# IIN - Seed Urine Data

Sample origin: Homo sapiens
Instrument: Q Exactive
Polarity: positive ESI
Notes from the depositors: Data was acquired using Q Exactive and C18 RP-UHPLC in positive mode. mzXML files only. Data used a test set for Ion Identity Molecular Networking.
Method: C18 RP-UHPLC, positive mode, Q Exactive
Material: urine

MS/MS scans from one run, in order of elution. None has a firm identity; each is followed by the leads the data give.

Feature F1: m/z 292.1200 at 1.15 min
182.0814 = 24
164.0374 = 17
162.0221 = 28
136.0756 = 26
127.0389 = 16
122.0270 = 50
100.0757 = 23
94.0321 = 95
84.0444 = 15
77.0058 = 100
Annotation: Tentative formulas, best first: C12H22NO5S+ (score 0.73, explains 90%). If right, neutral C12H21NO5S, [M+H]+. Assuming C12H22NO5S+: assigned ions: 182.0814 C9H12NO3+, 164.0374 C5H10NO3S+, 162.0221 C5H8NO3S+, 136.0756 C8H10NO+, 127.0389 C6H7O3+, 122.0270 C3H8NO2S+, 100.0757 C5H10NO+, 94.0321 C2H8NOS+, 84.0444 C4H6NO+, 77.0058 C2H5OS+. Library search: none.

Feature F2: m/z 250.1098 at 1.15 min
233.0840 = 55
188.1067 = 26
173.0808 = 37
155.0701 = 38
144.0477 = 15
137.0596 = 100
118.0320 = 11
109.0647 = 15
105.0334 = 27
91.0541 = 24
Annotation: Tentative composition C10H20NO4S+. (p = 0.81).
Annotated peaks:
91.0541 = C7H7+
105.0334 = C7H5O+
109.0647 = C7H9O+
118.0320 = C4H8NOS+
137.0596 = C8H9O2+
144.0477 = C6H10NOS+
155.0701 = C8H11O3+ (loss of C2H9NOS)
173.0808 = C8H13O4+ (loss of C2H7NS)
233.0840 = C10H17O4S+ (loss of NH3)

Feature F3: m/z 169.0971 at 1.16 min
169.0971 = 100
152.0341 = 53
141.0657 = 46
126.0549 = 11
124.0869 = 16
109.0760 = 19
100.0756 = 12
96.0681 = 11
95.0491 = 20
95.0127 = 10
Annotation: C8H13N2O2+; most likely C8H12N2O2 as [M+H]+. No structure assigned. (p = 0.80).
Annotated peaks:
95.0127 = C5H3O2+ (loss of C3H10N2)
95.0491 = C6H7O+ (loss of C2H6N2O)
100.0756 = C5H10NO+ (loss of C3H3NO)
109.0760 = C6H9N2+ (loss of C2H4O2)
126.0549 = C6H8NO2+ (loss of C2H5N)
141.0657 = C6H9N2O2+ (loss of C2H4)
169.0971 = C8H13N2O2+ precursor

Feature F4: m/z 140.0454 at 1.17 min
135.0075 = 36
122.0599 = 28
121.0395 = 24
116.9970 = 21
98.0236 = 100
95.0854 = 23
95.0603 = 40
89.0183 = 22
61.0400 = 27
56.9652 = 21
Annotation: Tentative composition C5H6N3O2+. This ion alone may not settle the call. Much of the strong signal is not assigned to this ion.

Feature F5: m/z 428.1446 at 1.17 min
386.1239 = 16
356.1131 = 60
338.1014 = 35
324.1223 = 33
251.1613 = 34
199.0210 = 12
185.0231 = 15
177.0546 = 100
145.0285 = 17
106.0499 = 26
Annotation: Low-mass fragments fit 106.0499 C3H8NO3+. Formula: undetermined. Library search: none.

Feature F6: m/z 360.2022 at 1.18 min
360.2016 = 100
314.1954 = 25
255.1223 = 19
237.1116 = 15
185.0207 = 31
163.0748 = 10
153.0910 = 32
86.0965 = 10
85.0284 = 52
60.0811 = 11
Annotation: A weak lead: CAR 10:2;O3, C17H29NO7, [M+H]+. (p = 0.55).
Annotated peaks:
60.0811 = C3H10N+
85.0284 = C4H5O2+
86.0965 = C5H12N+
153.0910 = C9H13O2+
163.0748 = C10H11O2+
255.1223 = C13H19O5+
314.1954 = C16H28NO5+ (loss of CH2O2)
360.2016 = C17H30NO7+ precursor

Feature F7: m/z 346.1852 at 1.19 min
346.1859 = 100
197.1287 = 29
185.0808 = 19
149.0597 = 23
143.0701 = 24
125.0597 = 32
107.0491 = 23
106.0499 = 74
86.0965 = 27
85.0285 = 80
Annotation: Tentative composition C16H28NO7+. (p = 0.58).
Annotated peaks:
85.0285 = C4H5O2+
86.0965 = C5H12N+
106.0499 = C3H8NO3+
107.0491 = C7H7O+
125.0597 = C7H9O2+
143.0701 = C7H11O3+
149.0597 = C9H9O2+
185.0808 = C9H13O4+
346.1859 = C16H28NO7+ precursor

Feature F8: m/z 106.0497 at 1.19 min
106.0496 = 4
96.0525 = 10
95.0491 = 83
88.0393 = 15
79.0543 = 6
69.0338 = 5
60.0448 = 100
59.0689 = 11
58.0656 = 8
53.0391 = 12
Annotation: Ion formula C3H8NO3+; adduct and structure open. Possibly formed in the source.

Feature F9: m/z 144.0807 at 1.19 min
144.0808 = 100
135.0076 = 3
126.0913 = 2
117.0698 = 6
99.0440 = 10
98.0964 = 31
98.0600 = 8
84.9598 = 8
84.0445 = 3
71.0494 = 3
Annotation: Tentative composition C10H10N+.

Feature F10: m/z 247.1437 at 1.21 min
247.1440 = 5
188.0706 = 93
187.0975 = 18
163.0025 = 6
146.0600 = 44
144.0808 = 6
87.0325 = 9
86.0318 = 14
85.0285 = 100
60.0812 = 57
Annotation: Likely Hypaphorine, C[N+](C)(C)C(Cc1c[nH]c2ccccc12)C(=O)O (C14H19N2O2, [M]+). (p = 0.86).
Candidates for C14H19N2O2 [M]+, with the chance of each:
0.86 Hypaphorine, C[N+](C)(C)C(Cc1c[nH]c2ccccc12)C(=O)O
0.14 not listed
Annotated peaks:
60.0812 = C3H10N+ protonated trimethylamine
85.0285 = C4H5O2+
144.0808 = C10H10N+
146.0600 = C9H8NO+
188.0706 = C11H10NO2+ (loss of C3H9N)
247.1440 = C14H19N2O2+ precursor

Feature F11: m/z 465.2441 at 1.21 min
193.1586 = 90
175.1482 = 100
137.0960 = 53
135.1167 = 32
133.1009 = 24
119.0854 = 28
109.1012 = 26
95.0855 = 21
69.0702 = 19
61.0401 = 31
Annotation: Tentative formulas, best first: C20H37N2O10+ (score 0.60, explains 97%). Assuming C20H37N2O10+: fragment formulas: 193.1586 C13H21O+, 175.1482 C13H19+, 137.0960 C9H13O+, 135.1167 C10H15+, 133.1009 C10H13+, 119.0854 C9H11+, 109.1012 C8H13+, 95.0855 C7H11+, 69.0702 C5H9+. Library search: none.

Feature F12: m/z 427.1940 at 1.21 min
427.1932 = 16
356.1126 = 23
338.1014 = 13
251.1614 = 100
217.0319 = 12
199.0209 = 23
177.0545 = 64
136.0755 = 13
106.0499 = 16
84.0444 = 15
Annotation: Tentative composition C19H32NaO9+. This ion alone may not settle the call. (p = 0.71).
Annotated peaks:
177.0545 = C10H9O3+
199.0209 = C6H8NaO6+
217.0319 = C6H10NaO7+
251.1614 = C13H24NaO3+
427.1932 = C19H32NaO9+ precursor

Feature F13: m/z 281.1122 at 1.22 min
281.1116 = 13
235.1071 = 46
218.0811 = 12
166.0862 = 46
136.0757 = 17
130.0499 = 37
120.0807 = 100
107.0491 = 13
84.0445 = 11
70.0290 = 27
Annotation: [M+H]+ of C13H16N2O5; best candidate, uncertain: beta-aspartyl-phenylalanine, NC(CC(=O)NC(Cc1ccccc1)C(=O)O)C(=O)O. (p = 0.58).
Candidates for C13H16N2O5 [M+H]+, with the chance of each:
0.58 beta-aspartyl-phenylalanine, NC(CC(=O)NC(Cc1ccccc1)C(=O)O)C(=O)O
0.05 Asp-Phe, NC(CC(=O)O)C(=O)NC(Cc1ccccc1)C(=O)O
0.37 not listed
Annotated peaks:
70.0290 = C3H4NO+
84.0445 = C4H6NO+
107.0491 = C7H7O+
120.0807 = C8H10N+
130.0499 = C5H8NO3+
136.0757 = C8H10NO+
166.0862 = C9H12NO2+
218.0811 = C12H12NO3+ (loss of CH5NO2)
235.1071 = C12H15N2O3+ (loss of CH2O2)
281.1116 = C13H17N2O5+ precursor

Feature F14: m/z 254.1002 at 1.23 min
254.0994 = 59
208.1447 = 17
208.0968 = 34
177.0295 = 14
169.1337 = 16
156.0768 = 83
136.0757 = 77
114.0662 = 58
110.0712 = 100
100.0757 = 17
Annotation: Tentative composition C10H17NNaO5+. This ion alone may not settle the call.

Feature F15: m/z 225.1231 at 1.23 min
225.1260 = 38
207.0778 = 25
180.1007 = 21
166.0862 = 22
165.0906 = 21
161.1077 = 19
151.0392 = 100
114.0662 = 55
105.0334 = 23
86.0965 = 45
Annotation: C11H17N2O3+; most likely C11H16N2O3 as [M+H]+. No structure assigned. (p = 0.72).
Candidates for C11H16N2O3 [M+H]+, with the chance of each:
0.12 Butalbital, C=CCC1(CC(C)C)C(=O)NC(=O)NC1=O
0.09 Vinbarbital, CCC=C(C)C1(CC)C(=O)NC(=O)NC1=O
0.03 Talbutal, C=CCC1(C(C)CC)C(=O)NC(=O)NC1=O
0.76 not listed
Annotated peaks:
86.0965 = C5H12N+
105.0334 = C7H5O+
151.0392 = C8H7O3+ (loss of C3H10N2)
161.1077 = C10H13N2+ (loss of CH2O2 + H2O)
165.0906 = C10H13O2+ (loss of CH4N2O)
166.0862 = C9H12NO2+ (loss of C2H5NO)

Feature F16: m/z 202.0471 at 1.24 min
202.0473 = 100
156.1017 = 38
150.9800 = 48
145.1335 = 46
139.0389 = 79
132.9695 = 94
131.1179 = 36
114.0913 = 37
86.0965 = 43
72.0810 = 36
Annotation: Tentative composition C9H9NNaO3+. This ion alone may not settle the call. Much of the strong signal is not assigned to this ion.

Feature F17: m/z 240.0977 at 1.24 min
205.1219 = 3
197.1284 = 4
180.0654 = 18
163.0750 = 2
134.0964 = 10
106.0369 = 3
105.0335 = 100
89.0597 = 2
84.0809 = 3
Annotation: Ion formula C10H14N3O4+; adduct and structure open. This scan alone may not settle the call. (p = 0.96).
Annotated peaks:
105.0335 = C7H5O+
134.0964 = C9H12N+
180.0654 = C9H10NO3+ (loss of CH4N2O)

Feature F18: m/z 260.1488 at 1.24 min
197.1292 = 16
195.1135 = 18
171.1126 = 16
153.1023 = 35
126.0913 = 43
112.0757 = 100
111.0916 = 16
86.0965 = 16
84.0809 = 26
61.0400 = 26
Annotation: C12H22NO5+; most likely C12H21NO5 as [M+H]+. No structure assigned. (p = 0.77).
Annotated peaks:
84.0809 = C5H10N+
86.0965 = C5H12N+
112.0757 = C6H10NO+
126.0913 = C7H12NO+

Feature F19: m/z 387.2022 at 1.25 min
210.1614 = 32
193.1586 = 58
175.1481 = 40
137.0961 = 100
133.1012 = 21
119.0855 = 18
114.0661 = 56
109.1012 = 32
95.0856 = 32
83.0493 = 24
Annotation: Tentative formulas, best first: C20H27N4O4+ (score 0.57, explains 96%). If right, neutral C20H26N4O4, [M+H]+. Assuming C20H27N4O4+: fragment formulas: 193.1586 C13H21O+, 175.1481 C13H19+, 137.0961 C9H13O+, 133.1012 C10H13+, 119.0855 C9H11+, 114.0661 C4H8N3O+, 109.1012 C8H13+, 95.0856 C7H11+, 83.0493 C5H7O+. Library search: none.

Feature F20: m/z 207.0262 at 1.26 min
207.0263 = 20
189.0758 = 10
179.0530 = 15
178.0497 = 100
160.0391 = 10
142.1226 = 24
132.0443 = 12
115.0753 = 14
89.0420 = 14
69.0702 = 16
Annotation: Tentative composition C8H8NaO5+. This ion alone may not settle the call. Much of the strong signal is not assigned to this ion.

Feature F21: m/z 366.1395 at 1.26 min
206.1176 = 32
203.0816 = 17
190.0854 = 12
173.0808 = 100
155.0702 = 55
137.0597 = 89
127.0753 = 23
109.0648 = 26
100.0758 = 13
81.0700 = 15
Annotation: Tentative composition C14H24NO10+. (p = 0.77).
Annotated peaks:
81.0700 = C6H9+
109.0648 = C7H9O+
127.0753 = C7H11O2+
137.0597 = C8H9O2+
155.0702 = C8H11O3+
173.0808 = C8H13O4+
190.0854 = C11H12NO2+
206.1176 = C12H16NO2+

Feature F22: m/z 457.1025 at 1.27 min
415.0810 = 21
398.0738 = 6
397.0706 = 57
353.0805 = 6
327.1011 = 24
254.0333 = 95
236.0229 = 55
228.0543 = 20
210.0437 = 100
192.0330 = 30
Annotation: Tentative formulas, best first: C17H21N4O9S+ (score 0.11, explains 95%). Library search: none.

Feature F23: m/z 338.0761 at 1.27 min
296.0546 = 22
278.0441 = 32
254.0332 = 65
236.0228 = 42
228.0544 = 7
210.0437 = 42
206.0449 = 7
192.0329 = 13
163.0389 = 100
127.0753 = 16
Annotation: Low-mass fragments fit 127.0753 C7H11O2+. Formula: undetermined. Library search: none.

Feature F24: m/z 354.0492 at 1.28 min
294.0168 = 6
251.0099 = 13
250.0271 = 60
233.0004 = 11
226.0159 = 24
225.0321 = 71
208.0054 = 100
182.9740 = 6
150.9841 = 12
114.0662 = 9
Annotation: Low-mass fragments fit 114.0662 C4H8N3O+. Tentative formulas, best first: C12H12N5O6S+ (score 0.08, explains 91%). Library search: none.

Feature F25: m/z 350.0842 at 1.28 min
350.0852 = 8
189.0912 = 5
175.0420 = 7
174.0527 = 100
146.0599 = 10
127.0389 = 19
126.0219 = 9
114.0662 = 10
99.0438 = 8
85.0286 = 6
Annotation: Tentatively Acetaminophen glucuronide, CC(=O)Nc1ccc(OC2OC(C(=O)O)C(O)C(O)C2O)cc1 or a related isomer (C14H17NO8, [M+Na]+). (p = 0.55).
Candidates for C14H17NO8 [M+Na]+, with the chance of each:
0.55 Acetaminophen glucuronide, CC(=O)Nc1ccc(OC2OC(C(=O)O)C(O)C(O)C2O)cc1
0.45 not listed
Annotated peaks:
85.0286 = C4H5O2+
99.0438 = C5H7O2+
127.0389 = C6H7O3+
146.0599 = C9H8NO+
174.0527 = C8H9NNaO2+
189.0912 = C12H13O2+
350.0852 = C14H17NNaO8+ precursor

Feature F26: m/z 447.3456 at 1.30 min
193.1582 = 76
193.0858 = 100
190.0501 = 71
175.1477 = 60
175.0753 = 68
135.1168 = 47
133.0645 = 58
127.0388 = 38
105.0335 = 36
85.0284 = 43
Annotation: Low-mass fragments fit 135.1168 C10H15+, 127.0388 C6H7O3+, 85.0284 C4H5O2+. Formula: undetermined. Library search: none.

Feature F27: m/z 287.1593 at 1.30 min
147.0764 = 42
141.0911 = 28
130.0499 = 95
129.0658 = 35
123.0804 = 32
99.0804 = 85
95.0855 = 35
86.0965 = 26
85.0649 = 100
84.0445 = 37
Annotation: C13H23N2O5+; most likely C13H22N2O5 as [M+H]+. No structure assigned. Likely class: Carboxylic acids and derivatives. (p = 0.80).
Annotated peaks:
84.0445 = C4H6NO+
85.0649 = C5H9O+
86.0965 = C5H12N+
95.0855 = C7H11+
99.0804 = C6H11O+
123.0804 = C8H11O+
129.0658 = C5H9N2O2+
130.0499 = C5H8NO3+
141.0911 = C8H13O2+
147.0764 = C5H11N2O3+

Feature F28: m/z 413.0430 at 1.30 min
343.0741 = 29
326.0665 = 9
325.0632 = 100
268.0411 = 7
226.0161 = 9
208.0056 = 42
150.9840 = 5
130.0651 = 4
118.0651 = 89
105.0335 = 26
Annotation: Probably not a sample metabolite as such: iron adduct ion, FeC18H17N2O6+. (p = 0.65)

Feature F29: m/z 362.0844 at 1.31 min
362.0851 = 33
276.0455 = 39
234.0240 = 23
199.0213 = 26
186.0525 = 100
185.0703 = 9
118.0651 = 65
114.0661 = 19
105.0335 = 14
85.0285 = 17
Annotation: C15H17NNaO8+; most likely C15H17NO8 as [M+Na]+. No structure assigned. (p = 0.76).
Annotated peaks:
85.0285 = C4H5O2+
105.0335 = C7H5O+
118.0651 = C8H8N+
186.0525 = C9H9NNaO2+
199.0213 = C6H8NaO6+
234.0240 = C7H8NO8+
362.0851 = C15H17NNaO8+ precursor

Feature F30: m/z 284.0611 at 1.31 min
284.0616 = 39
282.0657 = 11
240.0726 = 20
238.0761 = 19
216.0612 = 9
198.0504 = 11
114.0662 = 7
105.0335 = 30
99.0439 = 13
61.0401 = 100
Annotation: Mass differences fit CO2 to 240.0726. Low-mass fragments fit 114.0662 C4H8N3O+. Formula: undetermined. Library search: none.
